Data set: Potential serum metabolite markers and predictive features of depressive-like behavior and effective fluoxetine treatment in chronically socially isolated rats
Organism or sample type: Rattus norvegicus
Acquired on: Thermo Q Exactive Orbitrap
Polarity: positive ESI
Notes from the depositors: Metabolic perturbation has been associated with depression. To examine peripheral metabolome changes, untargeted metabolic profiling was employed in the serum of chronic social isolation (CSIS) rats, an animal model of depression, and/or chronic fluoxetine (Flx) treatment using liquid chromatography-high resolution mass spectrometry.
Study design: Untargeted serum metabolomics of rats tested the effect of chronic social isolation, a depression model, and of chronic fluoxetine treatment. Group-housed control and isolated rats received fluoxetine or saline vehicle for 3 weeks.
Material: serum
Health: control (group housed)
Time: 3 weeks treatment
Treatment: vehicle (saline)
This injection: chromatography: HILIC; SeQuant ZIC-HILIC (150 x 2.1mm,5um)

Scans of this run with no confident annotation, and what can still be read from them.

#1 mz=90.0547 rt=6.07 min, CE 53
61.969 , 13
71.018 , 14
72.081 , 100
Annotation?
Ion formula C3H8NO2+; adduct and structure open. Much of the strong signal is not assigned to this ion.

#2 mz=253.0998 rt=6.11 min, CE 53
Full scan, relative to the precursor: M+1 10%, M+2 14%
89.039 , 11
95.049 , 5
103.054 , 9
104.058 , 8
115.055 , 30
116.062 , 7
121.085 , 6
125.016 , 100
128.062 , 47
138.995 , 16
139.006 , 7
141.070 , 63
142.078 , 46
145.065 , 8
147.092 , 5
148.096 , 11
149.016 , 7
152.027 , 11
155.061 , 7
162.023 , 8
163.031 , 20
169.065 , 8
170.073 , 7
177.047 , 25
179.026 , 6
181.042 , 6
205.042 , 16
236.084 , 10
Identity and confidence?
Ion formula C12H17N2O2S+; adduct and structure open. This scan alone may not settle the call.

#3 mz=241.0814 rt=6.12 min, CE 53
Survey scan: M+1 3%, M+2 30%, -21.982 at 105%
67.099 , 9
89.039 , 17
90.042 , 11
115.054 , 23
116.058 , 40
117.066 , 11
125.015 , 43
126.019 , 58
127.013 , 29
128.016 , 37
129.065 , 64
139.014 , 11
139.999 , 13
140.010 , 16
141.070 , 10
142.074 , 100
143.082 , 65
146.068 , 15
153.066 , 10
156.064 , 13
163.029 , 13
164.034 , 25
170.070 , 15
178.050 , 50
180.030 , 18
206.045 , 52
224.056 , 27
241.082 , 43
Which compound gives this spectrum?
Ion formula C12H15ClNO2+; adduct and structure open. What was isolated is the M+1 isotope of that ion.

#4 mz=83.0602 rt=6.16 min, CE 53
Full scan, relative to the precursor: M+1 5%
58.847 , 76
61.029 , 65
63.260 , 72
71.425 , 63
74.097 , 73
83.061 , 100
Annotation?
Ion C4H7N2+, likely [M+H]+ of C4H6N2; structure open. Much of the strong signal is not assigned to this ion.

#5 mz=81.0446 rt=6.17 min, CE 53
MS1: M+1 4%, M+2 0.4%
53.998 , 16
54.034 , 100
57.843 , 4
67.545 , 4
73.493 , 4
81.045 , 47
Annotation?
Ion C4H5N2+, likely [M+H]+ of C4H4N2; structure open. Estimated probability 0.88.
Possible structures for C4H4N2 [M+H]+ (probability): Pyrimidine, c1cncnc1 0.29; Pyridazine, c1ccnnc1 0.07; Pyrazine, c1cnccn1 0.07; something else 0.57
Fragment ions: 54.034: C3H4N+ (loss of HCN); 81.045: C4H5N2+ (precursor)

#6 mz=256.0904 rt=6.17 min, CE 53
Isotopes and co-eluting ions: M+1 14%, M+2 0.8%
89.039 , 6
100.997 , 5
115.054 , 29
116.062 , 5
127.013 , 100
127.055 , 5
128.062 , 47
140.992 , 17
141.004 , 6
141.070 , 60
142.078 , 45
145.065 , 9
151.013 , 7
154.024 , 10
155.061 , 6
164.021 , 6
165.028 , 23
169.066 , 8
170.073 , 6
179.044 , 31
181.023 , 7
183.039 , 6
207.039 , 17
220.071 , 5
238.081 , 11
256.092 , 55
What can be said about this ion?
Tentative composition C13H17ClNO2+. What was isolated is the M+2 isotope of that ion.

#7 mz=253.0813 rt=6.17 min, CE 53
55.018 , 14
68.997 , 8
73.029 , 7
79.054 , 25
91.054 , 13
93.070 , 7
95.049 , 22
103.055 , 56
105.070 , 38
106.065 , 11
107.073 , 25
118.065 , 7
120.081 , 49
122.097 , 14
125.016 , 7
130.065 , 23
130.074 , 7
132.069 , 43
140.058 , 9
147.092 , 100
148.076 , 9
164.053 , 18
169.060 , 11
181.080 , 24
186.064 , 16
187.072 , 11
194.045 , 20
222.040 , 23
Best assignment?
Ion C13H15ClNO2+, likely [M+H]+ of C13H14ClNO2; structure open. What was isolated is the M+1 isotope of that ion. Estimated probability 0.85. The spectrum may be mixed.

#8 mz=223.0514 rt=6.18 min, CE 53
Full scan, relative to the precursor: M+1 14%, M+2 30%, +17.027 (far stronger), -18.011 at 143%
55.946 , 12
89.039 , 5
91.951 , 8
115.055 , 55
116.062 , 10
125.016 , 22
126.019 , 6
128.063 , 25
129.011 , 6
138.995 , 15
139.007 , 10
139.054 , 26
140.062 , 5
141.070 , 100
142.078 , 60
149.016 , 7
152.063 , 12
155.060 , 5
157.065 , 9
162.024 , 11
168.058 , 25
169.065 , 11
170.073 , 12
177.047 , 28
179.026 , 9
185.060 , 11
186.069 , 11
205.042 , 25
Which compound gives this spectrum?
Ion C12H12ClO2+, likely [M+H]+ of C12H11ClO2; structure open. Estimated probability 0.90.
Fragment ions: 89.039: C7H5+; 115.055: C9H7+; 116.062: C9H8+•; 125.016: C7H6Cl+ (loss of C5H6O2); 128.063: C10H8+•; 129.011: C6H6ClO+ (loss of C6H6O); 138.995: C7H4ClO+ (loss of C5H8O); 139.054: C11H7+ (loss of CH5ClO2); 141.070: C11H9+ (loss of CH3ClO2); 142.078: C11H10+•; 149.016: C9H6Cl+ (loss of C3H6O2); 152.063: C12H8+•; 157.065: C11H9O+ (loss of CH3ClO); 162.024: C10H7Cl+•; 169.065: C12H9O+ (loss of H3ClO); 170.073: C12H10O+•; 177.047: C11H10Cl+ (loss of CH2O2); 179.026: C10H8ClO+ (loss of C2H4O); 205.042: C12H10ClO+ (loss of H2O)

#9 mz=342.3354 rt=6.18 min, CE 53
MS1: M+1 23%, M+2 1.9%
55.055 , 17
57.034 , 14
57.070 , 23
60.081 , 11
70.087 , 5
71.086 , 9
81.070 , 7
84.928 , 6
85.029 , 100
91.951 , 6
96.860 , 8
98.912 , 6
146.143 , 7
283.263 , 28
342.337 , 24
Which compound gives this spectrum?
Tentative composition C21H44NO2+. Estimated probability 0.75.
Possible structures for C21H44NO2 [M]+ (probability): hexadecanoylcholine, CCCCCCCCCCCCCCCC(=O)OCC[N+](C)(C)C 0.19; something else 0.81
Fragment ions: 55.055: C4H7+; 57.034: C3H5O+; 57.070: C4H9+; 60.081: C3H10N+; 71.086: C5H11+; 81.070: C6H9+; 85.029: C4H5O2+; 283.263: C18H35O2+ (loss of C3H9N); 342.337: C21H44NO2+ (precursor)

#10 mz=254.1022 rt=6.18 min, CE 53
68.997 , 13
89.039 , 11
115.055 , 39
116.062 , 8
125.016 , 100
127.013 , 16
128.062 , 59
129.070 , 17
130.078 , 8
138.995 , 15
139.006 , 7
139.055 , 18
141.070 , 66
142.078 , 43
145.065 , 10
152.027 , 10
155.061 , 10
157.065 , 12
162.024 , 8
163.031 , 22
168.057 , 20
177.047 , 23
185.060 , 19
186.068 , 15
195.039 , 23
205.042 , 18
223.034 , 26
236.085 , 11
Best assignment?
Tentative composition C12H17N2O2S+. What was isolated is the M+1 isotope of that ion. The spectrum may be mixed.

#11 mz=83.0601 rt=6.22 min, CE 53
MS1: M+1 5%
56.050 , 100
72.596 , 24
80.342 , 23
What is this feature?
Ion C4H7N2+, likely [M+H]+ of C4H6N2; structure open. This scan alone may not settle the call. Estimated probability 0.71.
Possible structures for C4H6N2 [M+H]+ (probability): Fomepizole, Cc1cn[nH]c1 0.33; 1-Methylimidazole, Cn1ccnc1 0.11; 4-methylimidazole, Cc1cnc[nH]1 0.05; something else 0.51
Fragment ions: 56.050: C3H6N+ (loss of HCN)

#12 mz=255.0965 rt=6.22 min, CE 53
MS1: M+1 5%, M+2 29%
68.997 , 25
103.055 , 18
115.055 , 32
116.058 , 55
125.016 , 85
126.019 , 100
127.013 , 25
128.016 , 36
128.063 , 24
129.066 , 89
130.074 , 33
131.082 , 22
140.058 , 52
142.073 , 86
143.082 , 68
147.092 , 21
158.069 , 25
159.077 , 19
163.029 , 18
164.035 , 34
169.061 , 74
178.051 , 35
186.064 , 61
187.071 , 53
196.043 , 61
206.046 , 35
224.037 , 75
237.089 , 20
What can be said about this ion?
Tentative composition C13H17ClNO2+. What was isolated is the M+1 isotope of that ion.

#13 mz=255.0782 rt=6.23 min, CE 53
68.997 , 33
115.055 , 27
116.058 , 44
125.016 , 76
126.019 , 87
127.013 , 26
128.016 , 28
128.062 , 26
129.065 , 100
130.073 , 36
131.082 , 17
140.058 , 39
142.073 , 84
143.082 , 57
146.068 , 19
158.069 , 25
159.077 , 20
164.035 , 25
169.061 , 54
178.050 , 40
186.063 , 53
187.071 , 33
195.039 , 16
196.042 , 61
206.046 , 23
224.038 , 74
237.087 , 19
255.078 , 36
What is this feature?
Neutral losses: CH5N to 224.038. The spectrum may be mixed.

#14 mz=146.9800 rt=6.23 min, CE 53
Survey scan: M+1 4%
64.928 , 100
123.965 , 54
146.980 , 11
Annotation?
Reads as inorganic or metal-containing ion. This scan alone may not settle the call. Estimated probability 0.78.

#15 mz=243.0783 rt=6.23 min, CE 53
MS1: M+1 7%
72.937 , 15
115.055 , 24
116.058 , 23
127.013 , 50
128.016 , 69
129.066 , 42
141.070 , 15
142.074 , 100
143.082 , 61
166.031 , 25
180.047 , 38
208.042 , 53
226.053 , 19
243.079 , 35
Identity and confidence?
Neutral losses: NH3 to 226.053, H2O + NH3 to 208.042.

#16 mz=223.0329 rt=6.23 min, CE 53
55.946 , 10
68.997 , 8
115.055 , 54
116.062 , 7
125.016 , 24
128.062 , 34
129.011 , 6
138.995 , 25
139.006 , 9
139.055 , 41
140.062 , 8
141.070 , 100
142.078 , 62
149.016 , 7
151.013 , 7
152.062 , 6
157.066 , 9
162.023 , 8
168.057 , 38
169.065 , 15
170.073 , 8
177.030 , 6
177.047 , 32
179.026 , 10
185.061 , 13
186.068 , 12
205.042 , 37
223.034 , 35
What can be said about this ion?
Ion C12H10ClO2+, likely [M+H]+ of C12H9ClO2; structure open. What was isolated is the M+2 isotope of that ion. Estimated probability 0.88. The spectrum may be mixed.

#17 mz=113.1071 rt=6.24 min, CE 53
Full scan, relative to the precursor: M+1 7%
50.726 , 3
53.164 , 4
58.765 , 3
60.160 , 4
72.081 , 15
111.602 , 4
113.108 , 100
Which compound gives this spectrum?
Ion formula C6H13N2+; adduct and structure open. This scan alone may not settle the call.

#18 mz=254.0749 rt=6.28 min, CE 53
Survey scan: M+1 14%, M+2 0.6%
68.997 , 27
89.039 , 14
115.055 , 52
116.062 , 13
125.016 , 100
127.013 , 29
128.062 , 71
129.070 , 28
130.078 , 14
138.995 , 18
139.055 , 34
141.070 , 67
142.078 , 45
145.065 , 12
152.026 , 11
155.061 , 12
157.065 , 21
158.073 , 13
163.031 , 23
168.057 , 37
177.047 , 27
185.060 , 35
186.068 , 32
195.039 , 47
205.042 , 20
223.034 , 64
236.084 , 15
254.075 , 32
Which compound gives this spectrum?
Likely calcium adduct ion: CaC10H18N2OS+. Estimated probability 0.55.

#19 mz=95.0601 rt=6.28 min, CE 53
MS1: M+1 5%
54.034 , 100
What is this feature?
Ion formula C5H7N2+; adduct and structure open. This scan alone may not settle the call. Estimated probability 0.95.
Fragment ions: 54.034: C3H4N+ (loss of C2H3N)
